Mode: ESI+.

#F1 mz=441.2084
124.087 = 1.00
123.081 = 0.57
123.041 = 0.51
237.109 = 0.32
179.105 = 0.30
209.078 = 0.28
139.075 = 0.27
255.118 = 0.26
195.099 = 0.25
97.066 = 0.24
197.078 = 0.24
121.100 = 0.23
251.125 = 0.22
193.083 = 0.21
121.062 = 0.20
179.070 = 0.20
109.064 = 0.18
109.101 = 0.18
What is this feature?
Low-mass fragments fit 124.087 C6H10N3+, 123.081 C8H11O+, 109.101 C8H13+, 97.066 C6H9O+. No confident formula. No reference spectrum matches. RT = 689 s

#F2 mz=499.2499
124.087 = 1.00
123.080 = 0.61 <C8H11O+>
181.084 = 0.41 <C8H14NaO3+>
237.109 = 0.41 <C11H18NaO4+>
123.041 = 0.37
255.119 = 0.36
179.105 = 0.31 <C9H16NaO2+>
235.130 = 0.29 <C12H20NaO3+>
97.065 = 0.29 <C6H9O+>
295.149 = 0.28
195.097 = 0.27
253.104 = 0.26 <C11H18NaO5+>
499.247 = 0.23 <precursor>
197.078 = 0.22
137.095 = 0.22 <C7H14NaO+>
223.094 = 0.21 <C10H16NaO4+>
497.265 = 0.21
177.090 = 0.19 <C9H14NaO2+>
Best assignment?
Ion formula probably C23H40NaO10+. Estimated probability 0.56. RT = 696 s

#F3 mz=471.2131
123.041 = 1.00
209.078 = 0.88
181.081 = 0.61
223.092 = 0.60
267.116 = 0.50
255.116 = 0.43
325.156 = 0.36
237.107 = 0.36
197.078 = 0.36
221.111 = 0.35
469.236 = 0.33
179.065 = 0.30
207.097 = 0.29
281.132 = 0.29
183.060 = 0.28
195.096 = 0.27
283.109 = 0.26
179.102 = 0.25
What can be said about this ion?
Neutral losses: C6H10O4 to 325.156. No confident formula. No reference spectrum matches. RT = 784 s

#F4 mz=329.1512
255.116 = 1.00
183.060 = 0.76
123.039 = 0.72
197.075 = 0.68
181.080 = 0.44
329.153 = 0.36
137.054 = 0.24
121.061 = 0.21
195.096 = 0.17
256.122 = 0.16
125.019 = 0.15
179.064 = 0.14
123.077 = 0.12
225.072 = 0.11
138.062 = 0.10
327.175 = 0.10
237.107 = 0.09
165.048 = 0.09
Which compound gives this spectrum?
No confident formula. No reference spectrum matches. RT = 763 s

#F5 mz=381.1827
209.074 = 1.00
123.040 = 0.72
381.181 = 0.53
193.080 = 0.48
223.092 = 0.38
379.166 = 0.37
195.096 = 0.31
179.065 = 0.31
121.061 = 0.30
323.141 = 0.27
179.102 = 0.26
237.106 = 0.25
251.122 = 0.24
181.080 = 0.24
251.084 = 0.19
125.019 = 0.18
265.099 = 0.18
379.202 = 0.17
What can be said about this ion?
No confident formula. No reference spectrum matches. RT = 756 s

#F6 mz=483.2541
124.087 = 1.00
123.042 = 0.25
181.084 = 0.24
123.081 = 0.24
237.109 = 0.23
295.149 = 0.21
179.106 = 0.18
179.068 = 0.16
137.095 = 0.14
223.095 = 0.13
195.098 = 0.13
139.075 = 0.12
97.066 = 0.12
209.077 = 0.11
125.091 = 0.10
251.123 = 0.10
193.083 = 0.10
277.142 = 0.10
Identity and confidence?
Low-mass fragments fit 124.087 C6H10N3+, 123.081 C8H11O+. No confident formula. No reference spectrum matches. RT = 695 s

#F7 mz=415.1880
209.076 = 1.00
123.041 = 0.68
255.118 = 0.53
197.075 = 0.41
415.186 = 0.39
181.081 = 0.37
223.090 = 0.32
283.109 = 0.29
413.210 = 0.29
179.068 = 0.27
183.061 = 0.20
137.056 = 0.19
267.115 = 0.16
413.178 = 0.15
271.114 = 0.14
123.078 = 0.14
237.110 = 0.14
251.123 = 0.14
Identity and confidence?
No confident formula. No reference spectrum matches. RT = 784 s

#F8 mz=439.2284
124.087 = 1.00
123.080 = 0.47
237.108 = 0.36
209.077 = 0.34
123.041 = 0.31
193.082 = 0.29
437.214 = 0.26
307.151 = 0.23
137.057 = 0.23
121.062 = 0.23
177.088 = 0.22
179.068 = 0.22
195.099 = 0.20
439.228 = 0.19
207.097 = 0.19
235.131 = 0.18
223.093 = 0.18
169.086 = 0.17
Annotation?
Low-mass fragments fit 124.087 C6H10N3+. No confident formula. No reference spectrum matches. RT = 704 s

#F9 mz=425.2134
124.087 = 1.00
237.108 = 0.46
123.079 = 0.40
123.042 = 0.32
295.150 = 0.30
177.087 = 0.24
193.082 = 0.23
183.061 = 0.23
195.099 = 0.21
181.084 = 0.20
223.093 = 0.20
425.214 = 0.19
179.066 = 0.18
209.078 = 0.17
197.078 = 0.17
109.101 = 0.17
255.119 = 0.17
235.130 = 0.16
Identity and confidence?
Low-mass fragments fit 124.087 C6H10N3+, 109.101 C8H13+. No confident formula. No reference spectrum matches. RT = 690 s

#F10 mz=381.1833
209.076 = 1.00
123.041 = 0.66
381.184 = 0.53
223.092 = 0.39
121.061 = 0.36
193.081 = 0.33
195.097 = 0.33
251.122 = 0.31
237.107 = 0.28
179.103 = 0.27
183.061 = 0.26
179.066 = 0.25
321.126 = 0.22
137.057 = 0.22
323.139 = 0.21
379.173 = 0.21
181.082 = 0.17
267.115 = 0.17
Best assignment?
No confident formula. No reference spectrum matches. RT = 786 s

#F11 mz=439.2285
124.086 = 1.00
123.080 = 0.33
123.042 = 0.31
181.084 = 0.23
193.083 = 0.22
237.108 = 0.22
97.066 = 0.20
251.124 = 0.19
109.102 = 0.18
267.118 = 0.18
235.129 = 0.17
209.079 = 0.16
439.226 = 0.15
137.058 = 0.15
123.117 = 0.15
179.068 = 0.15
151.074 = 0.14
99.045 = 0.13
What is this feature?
Low-mass fragments fit 123.117 C9H15+, 109.102 C8H13+, 99.045 C5H7O2+, 97.066 C6H9O+. No confident formula. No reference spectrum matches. RT = 686 s

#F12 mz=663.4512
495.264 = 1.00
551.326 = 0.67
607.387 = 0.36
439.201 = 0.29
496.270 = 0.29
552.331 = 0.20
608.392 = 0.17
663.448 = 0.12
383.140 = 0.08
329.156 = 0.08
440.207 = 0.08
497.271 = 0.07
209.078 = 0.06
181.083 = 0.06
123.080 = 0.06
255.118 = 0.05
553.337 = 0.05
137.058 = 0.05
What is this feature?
Ion formula probably C42H64O4P+. This scan alone may not settle the call. RT = 688 s

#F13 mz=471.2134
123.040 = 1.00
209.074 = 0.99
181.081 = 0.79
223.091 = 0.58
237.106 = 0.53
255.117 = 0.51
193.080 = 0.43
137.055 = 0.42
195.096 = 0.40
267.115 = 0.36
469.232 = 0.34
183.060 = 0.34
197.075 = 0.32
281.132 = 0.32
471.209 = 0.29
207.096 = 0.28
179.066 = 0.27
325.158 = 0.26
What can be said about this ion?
Neutral losses: C6H10O4 to 325.158. No confident formula. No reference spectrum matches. RT = 783 s

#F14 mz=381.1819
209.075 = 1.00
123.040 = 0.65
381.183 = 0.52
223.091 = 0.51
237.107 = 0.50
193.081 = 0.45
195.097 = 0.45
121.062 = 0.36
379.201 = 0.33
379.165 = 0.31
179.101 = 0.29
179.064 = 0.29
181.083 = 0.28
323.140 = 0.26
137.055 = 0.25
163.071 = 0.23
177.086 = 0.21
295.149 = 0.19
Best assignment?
No confident formula. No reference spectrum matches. RT = 754 s

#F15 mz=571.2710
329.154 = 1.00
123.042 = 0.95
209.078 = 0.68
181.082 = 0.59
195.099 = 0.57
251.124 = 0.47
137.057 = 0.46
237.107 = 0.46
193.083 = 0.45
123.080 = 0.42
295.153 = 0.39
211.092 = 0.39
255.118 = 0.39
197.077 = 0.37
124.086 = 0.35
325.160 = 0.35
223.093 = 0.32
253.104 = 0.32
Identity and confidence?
Low-mass fragments fit 124.086 C6H10N3+. No confident formula. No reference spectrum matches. RT = 715 s

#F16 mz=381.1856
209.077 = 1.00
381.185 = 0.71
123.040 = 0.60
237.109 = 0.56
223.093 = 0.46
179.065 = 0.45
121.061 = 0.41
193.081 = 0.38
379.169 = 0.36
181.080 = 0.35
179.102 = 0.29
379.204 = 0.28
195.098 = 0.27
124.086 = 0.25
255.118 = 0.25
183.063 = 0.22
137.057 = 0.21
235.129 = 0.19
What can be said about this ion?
Neutral losses: C6H10O4 to 235.129. No confident formula. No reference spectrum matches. RT = 722 s

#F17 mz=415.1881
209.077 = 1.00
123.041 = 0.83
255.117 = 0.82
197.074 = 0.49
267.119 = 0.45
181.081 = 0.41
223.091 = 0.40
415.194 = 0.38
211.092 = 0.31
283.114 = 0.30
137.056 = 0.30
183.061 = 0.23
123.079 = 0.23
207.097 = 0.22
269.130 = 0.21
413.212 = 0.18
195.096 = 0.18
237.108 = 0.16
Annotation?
Neutral losses: C6H10O4 to 269.130. No confident formula. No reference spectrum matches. RT = 786 s

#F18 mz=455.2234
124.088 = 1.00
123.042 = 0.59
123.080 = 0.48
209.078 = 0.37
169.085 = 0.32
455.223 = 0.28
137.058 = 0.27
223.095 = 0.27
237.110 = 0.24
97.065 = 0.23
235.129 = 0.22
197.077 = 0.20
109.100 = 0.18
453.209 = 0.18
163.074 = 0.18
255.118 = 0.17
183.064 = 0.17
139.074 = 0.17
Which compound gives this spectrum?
No confident formula. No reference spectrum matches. RT = 701 s

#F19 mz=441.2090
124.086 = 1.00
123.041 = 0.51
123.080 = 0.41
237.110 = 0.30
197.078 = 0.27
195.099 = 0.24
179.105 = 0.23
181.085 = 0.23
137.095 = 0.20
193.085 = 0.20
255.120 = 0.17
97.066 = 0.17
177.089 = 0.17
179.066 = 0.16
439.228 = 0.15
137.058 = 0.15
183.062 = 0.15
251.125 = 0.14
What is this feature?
Low-mass fragments fit 124.086 C6H10N3+. No confident formula. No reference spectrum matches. RT = 695 s

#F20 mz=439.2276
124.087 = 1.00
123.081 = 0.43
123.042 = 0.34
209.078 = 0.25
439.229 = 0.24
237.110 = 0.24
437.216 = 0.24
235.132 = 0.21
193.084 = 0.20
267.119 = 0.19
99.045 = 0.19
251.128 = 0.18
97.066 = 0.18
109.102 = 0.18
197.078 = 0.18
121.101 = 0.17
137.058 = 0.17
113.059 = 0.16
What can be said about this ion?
Low-mass fragments fit 124.087 C6H10N3+, 121.101 C9H13+, 109.102 C8H13+, 99.045 C5H7O2+, 97.066 C6H9O+. No confident formula. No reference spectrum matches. RT = 701 s

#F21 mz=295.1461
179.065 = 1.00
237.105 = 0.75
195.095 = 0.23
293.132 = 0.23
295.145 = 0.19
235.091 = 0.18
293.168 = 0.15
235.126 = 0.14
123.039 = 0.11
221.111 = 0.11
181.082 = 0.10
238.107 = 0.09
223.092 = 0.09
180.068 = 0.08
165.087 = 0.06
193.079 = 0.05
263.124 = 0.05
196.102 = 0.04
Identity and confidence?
Neutral losses: C2H4O2 to 235.126. Tentative formulas, best first: C15H23N2O2S+ (68% of fragment height). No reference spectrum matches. RT = 769 s

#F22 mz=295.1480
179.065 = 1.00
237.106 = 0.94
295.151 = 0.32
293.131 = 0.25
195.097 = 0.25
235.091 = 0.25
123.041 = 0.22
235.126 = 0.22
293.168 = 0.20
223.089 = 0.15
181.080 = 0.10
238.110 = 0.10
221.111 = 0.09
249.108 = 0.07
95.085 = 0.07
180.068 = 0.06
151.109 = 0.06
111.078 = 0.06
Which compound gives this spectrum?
Neutral losses: C2H4O2 to 235.126. Low-mass fragments fit 95.085 C7H11+. No confident formula. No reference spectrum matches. RT = 736 s

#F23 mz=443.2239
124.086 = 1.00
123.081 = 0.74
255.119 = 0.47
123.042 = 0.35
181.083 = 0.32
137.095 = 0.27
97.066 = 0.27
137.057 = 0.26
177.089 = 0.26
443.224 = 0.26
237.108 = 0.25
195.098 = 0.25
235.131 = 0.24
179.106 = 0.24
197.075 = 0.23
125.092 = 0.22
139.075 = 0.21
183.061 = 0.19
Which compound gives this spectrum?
Low-mass fragments fit 124.086 C6H10N3+, 123.081 C8H11O+, 97.066 C6H9O+. No confident formula. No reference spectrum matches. RT = 693 s

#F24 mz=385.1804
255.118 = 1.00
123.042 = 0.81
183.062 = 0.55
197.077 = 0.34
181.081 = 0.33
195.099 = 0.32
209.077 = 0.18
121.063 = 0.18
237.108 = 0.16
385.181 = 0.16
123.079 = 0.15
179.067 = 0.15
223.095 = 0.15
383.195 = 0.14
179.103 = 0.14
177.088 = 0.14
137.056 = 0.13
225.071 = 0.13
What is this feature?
No confident formula. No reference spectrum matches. RT = 719 s

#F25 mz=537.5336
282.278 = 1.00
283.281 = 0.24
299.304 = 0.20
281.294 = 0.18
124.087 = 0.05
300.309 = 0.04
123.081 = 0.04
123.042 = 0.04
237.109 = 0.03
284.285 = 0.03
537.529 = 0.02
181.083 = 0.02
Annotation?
The ion is C34H69N2O2+. This scan alone may not settle the call. RT = 704 s

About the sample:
Organism: Homo sapiens
Mass spectrometer: maXis
This injection: material: feces (swab extract); extract: 90% ethanol, resuspended in 50% methanol; method: C18 RP-UHPLC, positive ESI, Bruker maXis Impact HD
Project: feeding study
